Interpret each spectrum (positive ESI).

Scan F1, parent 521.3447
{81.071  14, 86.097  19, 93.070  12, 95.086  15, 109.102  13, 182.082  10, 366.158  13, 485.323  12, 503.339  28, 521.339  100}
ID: Small ions: 109.102 C8H13+, 95.086 C7H11+, 93.070 C7H9+, 86.097 C5H12N+, 81.071 C6H9+. Retention time: 11.8 min.

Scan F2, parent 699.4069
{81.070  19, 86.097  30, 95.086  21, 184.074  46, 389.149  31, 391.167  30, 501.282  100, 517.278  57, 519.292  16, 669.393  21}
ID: Small ions: 95.086 C7H11+, 81.070 C6H9+. Retention time: 11.8 min.

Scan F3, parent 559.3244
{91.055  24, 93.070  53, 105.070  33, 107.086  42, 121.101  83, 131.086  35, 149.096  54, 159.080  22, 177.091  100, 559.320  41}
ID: Small ions: 149.096 C10H13O+, 131.086 C10H11+, 121.101 C9H13+, 107.086 C8H11+, 105.070 C8H9+, 93.070 C7H9+, 91.055 C7H7+. Retention time: 11.8 min.

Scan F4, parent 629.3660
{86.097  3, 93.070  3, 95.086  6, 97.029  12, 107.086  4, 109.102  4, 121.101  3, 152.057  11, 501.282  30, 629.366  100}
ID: Small ions: 121.101 C9H13+, 109.102 C8H13+, 107.086 C8H11+, 97.029 C5H5O2+, 95.086 C7H11+, 93.070 C7H9+, 86.097 C5H12N+. Retention time: 11.8 min.

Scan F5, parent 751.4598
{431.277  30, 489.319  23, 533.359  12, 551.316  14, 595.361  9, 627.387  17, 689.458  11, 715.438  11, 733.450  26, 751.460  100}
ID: Ion formula probably C39H68NaO12+. Retention time: 11.8 min.
Peak assignments: 431.277 C24H40NaO5+ | 489.319 C27H46NaO6+ | 733.450 C39H66NaO11+ (loss of H2O) | 751.460 precursor
Structure candidates for C39H68O12 [M+Na]+, most likely first: CCC1(C2OC(C3OC(CO)(OCCOC)C(C)CC3C)CC2C)CCC(C2(C)CCC3(CC(O)C(C)C(C(C)C(OC)C(C)C(=O)O)O3)O2)O1: 10% | none of these: 90%

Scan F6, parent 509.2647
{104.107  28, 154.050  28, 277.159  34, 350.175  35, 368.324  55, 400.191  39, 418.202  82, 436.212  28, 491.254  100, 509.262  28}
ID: Likely formula C29H36N2O6 ([M+H]+, ion C29H37N2O6+). Retention time: 11.9 min.
Peak assignments: 104.107 C5H14NO+ | 154.050 C7H8NO3+ | 277.159 C20H21O+ | 350.175 C22H24NO3+ | 400.191 C26H26NO3+ | 418.202 C26H28NO4+ (loss of C3H9NO2) | 436.212 C26H30NO5+ (loss of C3H7NO) | 491.254 C29H35N2O5+ (loss of H2O) | 509.262 precursor

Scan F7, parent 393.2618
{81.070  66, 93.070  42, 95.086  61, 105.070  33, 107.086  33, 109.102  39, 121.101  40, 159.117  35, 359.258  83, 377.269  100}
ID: Ion formula probably C21H38NaO5+. This scan alone may not settle the call. Retention time: 11.9 min.
Peak assignments: 81.070 C6H9+ | 93.070 C7H9+ | 95.086 C7H11+ | 105.070 C8H9+ | 107.086 C8H11+ | 109.102 C8H13+ | 121.101 C9H13+ | 159.117 C12H15+

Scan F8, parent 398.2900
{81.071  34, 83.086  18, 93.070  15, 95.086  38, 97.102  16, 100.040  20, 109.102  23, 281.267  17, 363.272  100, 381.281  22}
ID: Ion formula probably C22H40NO5+. This scan alone may not settle the call. Retention time: 11.9 min.
Peak assignments: 81.071 C6H9+ | 83.086 C6H11+ | 93.070 C7H9+ | 95.086 C7H11+ | 97.102 C7H13+ | 100.040 C4H6NO2+ | 109.102 C8H13+

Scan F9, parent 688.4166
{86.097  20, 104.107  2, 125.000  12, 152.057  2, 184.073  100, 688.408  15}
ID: Likely formula C35H62NO10P ([M+H]+, ion C35H63NO10P+). Retention time: 12.0 min.
Peak assignments: 86.097 C5H12N+ | 125.000 C2H6O4P+ | 184.073 C5H15NO4P+

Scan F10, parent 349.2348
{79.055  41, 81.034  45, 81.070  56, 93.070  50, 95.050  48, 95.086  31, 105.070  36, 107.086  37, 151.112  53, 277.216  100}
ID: Likely formula C19H34O4 ([M+Na]+, ion C19H34NaO4+). Likely class: Fatty Acyls. This ion alone may not settle the call. Retention time: 12.0 min.
Peak assignments: 79.055 C6H7+ | 81.034 C5H5O+ | 81.070 C6H9+ | 93.070 C7H9+ | 95.050 C6H7O+ | 95.086 C7H11+ | 105.070 C8H9+ | 107.086 C8H11+ | 151.112 C10H15O+ | 277.216 C18H29O2+ (loss of CH5NaO2)

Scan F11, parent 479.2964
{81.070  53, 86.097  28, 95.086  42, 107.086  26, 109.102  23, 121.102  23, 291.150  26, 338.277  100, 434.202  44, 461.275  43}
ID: Ion formula probably C23H45NO7P+. What was isolated is the M+1 isotope of that ion. Retention time: 12.0 min.

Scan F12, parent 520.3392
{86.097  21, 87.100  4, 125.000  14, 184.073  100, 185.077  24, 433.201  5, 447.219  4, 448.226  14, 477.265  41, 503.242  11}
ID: A weak lead: LPC 18:2, C26H50NO7P, [M+H]+. Retention time: 12.1 min.
Peak assignments: 86.097 C5H12N+ | 125.000 C2H6O4P+ | 184.073 C5H15NO4P+

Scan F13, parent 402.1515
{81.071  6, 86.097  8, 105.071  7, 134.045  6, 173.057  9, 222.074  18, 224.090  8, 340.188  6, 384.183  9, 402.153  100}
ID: Likely formula C19H25NO7 ([M+Na]+, ion C19H25NNaO7+). This ion alone may not settle the call. Retention time: 12.1 min.
Peak assignments: 81.071 C6H9+ | 86.097 C5H12N+ | 105.071 C8H9+ | 134.045 C4H8NO4+ | 173.057 C9H10NaO2+ | 222.074 C9H13NNaO4+ | 224.090 C9H15NNaO4+ | 402.153 precursor

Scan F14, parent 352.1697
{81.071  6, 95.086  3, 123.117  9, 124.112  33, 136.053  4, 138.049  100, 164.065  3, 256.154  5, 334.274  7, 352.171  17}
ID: Small ions: 124.112 C8H14N+, 123.117 C9H15+, 81.071 C6H9+. Retention time: 12.1 min.

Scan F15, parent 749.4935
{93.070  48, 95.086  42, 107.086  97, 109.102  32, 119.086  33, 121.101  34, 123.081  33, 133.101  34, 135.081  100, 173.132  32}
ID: Candidate ion formulas, none certain: C41H69N2O10+ 0.24. Small ions: 173.132 C13H17+, 135.081 C9H11O+, 133.101 C10H13+, 123.081 C8H11O+, 121.101 C9H13+, 119.086 C9H11+, 109.102 C8H13+, 107.086 C8H11+, 95.086 C7H11+, 93.070 C7H9+. Retention time: 12.2 min.

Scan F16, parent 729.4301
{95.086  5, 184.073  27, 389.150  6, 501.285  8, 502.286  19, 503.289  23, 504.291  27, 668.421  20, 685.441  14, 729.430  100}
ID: Mass differences fit CO2 to 685.441. Small ions: 95.086 C7H11+. Retention time: 12.2 min.

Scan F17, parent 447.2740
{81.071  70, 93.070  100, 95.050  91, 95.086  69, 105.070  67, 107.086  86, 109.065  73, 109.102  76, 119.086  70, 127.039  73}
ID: Ion formula probably C26H39O6+. Retention time: 12.2 min.
Peak assignments: 81.071 C6H9+ | 93.070 C7H9+ | 95.050 C6H7O+ | 95.086 C7H11+ | 105.070 C8H9+ | 107.086 C8H11+ | 109.065 C7H9O+ | 109.102 C8H13+ | 119.086 C9H11+ | 127.039 C6H7O3+

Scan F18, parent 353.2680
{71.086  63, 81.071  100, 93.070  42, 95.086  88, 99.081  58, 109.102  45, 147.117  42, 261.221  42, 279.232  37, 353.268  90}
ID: A weak lead: MG 18:2;O, C21H38O5, [M+H-H2O]+. Retention time: 12.2 min.
Peak assignments: 71.086 C5H11+ | 81.071 C6H9+ | 93.070 C7H9+ | 95.086 C7H11+ | 99.081 C6H11O+ | 109.102 C8H13+ | 147.117 C11H15+ | 261.221 C18H29O+ (loss of C3H8O3) | 279.232 C18H31O2+ (loss of C3H6O2) | 353.268 precursor

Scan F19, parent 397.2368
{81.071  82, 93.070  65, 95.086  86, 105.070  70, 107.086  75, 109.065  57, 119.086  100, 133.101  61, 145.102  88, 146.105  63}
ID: Small ions: 145.102 C11H13+, 133.101 C10H13+, 119.086 C9H11+, 109.065 C7H9O+, 107.086 C8H11+, 105.070 C8H9+, 95.086 C7H11+, 93.070 C7H9+, 81.071 C6H9+. Retention time: 12.2 min.

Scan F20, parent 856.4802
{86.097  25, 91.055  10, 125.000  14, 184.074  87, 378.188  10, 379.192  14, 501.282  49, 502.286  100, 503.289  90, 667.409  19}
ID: Small ions: 91.055 C7H7+, 86.097 C5H12N+. Retention time: 12.2 min.

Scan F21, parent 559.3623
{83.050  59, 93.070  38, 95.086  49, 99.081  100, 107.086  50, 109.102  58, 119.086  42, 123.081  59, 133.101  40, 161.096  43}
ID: Ion formula probably C33H51O7+. Retention time: 12.3 min.
Peak assignments: 83.050 C5H7O+ | 93.070 C7H9+ | 95.086 C7H11+ | 99.081 C6H11O+ | 107.086 C8H11+ | 109.102 C8H13+ | 119.086 C9H11+ | 123.081 C8H11O+ | 133.101 C10H13+ | 161.096 C11H13O+

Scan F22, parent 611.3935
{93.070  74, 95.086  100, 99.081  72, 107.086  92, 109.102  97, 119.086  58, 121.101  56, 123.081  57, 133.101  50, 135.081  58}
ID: Candidate ion formulas, none certain: C37H55O7+ 0.81. If right, neutral C37H54O7, [M+H]+. Under C37H55O7+: assigned ions: 135.081 C9H11O+, 133.101 C10H13+, 123.081 C8H11O+, 121.101 C9H13+, 119.086 C9H11+, 109.102 C8H13+, 107.086 C8H11+, 99.081 C6H11O+, 95.086 C7H11+, 93.070 C7H9+. Retention time: 12.3 min.

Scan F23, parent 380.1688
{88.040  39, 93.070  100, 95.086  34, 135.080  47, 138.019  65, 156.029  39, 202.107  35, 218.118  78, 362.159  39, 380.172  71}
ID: Likely formula C19H25NO7 ([M+H]+, ion C19H26NO7+). Retention time: 12.3 min.
Peak assignments: 88.040 C3H6NO2+ | 93.070 C7H9+ | 95.086 C7H11+ | 135.080 C9H11O+ | 138.019 C6H4NO3+ | 156.029 C6H6NO4+ | 202.107 C9H16NO4+ | 218.118 C13H16NO2+ | 362.159 C19H24NO6+ (loss of H2O) | 380.172 precursor

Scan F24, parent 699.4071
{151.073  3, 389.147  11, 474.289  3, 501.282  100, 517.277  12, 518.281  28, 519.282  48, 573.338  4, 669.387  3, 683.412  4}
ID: Likely formula C38H60O10 ([M+Na]+, ion C38H60NaO10+). Retention time: 12.3 min.
Peak assignments: 501.282 C27H42NaO7+ | 517.277 C27H42NaO8+

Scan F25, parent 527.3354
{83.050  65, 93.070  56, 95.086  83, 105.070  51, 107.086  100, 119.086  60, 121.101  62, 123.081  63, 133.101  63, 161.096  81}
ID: Ion formula probably C32H47O6+. Retention time: 12.3 min.
Peak assignments: 83.050 C5H7O+ | 93.070 C7H9+ | 95.086 C7H11+ | 105.070 C8H9+ | 107.086 C8H11+ | 119.086 C9H11+ | 121.101 C9H13+ | 123.081 C8H11O+ | 133.101 C10H13+ | 161.096 C11H13O+

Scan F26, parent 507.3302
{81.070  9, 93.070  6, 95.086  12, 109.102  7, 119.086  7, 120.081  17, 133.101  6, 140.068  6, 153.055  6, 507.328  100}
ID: Small ions: 153.055 C8H9O3+, 133.101 C10H13+, 120.081 C8H10N+, 119.086 C9H11+, 109.102 C8H13+, 95.086 C7H11+, 93.070 C7H9+, 81.070 C6H9+. Retention time: 12.4 min.

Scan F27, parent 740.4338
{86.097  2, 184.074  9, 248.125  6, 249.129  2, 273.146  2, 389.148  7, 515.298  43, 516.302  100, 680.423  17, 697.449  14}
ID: Ion formula probably C40H63NNaO10+. Retention time: 12.4 min.

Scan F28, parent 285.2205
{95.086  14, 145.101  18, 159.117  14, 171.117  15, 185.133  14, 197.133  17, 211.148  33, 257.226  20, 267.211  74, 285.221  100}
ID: A weak lead: FA 20:5, C20H30O2, [M+H-H2O]+. Retention time: 12.4 min.
Peak assignments: 95.086 C7H11+ | 145.101 C11H13+ | 159.117 C12H15+ | 171.117 C13H15+ | 185.133 C14H17+ | 197.133 C15H17+ (loss of C5H12O) | 211.148 C16H19+ (loss of C4H10O) | 257.226 C19H29+ (loss of CO) | 267.211 C20H27+ (loss of H2O) | 285.221 precursor

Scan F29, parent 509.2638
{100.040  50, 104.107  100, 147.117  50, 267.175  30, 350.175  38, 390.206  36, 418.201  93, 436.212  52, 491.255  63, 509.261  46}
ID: Likely formula C29H36N2O6 ([M+H]+, ion C29H37N2O6+). Retention time: 12.5 min.
Peak assignments: 100.040 C4H6NO2+ | 104.107 C5H14NO+ | 147.117 C11H15+ | 267.175 C19H23O+ | 350.175 C22H24NO3+ | 390.206 C25H28NO3+ | 418.201 C26H28NO4+ (loss of C3H9NO2) | 436.212 C26H30NO5+ (loss of C3H7NO) | 491.255 C29H35N2O5+ (loss of H2O) | 509.261 precursor

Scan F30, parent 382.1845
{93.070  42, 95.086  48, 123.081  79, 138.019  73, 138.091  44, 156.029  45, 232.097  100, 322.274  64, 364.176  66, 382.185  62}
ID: Likely formula C19H27NO7 ([M+H]+, ion C19H28NO7+). Retention time: 12.6 min.
Peak assignments: 93.070 C7H9+ | 95.086 C7H11+ | 123.081 C8H11O+ | 138.019 C6H4NO3+ | 138.091 C8H12NO+ | 156.029 C6H6NO4+ | 232.097 C13H14NO3+ | 364.176 C19H26NO6+ (loss of H2O) | 382.185 precursor

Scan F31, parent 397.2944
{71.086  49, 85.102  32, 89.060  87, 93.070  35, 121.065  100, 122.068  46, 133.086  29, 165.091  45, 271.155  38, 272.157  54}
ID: Small ions: 133.086 C6H13O3+, 121.065 C8H9O+, 93.070 C7H9+, 89.060 C4H9O2+, 85.102 C6H13+, 71.086 C5H11+. Retention time: 12.9 min.

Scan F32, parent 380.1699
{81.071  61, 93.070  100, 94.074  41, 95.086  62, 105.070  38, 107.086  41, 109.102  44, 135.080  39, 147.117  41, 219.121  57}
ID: Ion formula probably C19H26NO7+. This scan alone may not settle the call. Retention time: 13.0 min.
Peak assignments: 81.071 C6H9+ | 93.070 C7H9+ | 95.086 C7H11+ | 105.070 C8H9+ | 107.086 C8H11+ | 109.102 C8H13+ | 135.080 C9H11O+ | 147.117 C11H15+

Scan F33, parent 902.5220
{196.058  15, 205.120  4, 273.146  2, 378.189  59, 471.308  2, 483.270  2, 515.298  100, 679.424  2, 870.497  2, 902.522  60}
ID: Likely formula C47H77NO14 ([M+Na]+, ion C47H77NNaO14+). Retention time: 13.1 min.
Peak assignments: 196.058 C7H11NNaO4+ | 378.189 C18H29NNaO6+ | 515.298 C28H44NaO7+ | 902.522 precursor

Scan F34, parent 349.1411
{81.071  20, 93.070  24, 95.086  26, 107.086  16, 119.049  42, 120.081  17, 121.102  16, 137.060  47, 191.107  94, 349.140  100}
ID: Small ions: 121.102 C9H13+, 120.081 C8H10N+, 107.086 C8H11+, 95.086 C7H11+, 93.070 C7H9+, 81.071 C6H9+. Retention time: 13.1 min.

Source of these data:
Instrument: Q Exactive
Extract: methanol
Medium: SY
Run type: medium control
Title: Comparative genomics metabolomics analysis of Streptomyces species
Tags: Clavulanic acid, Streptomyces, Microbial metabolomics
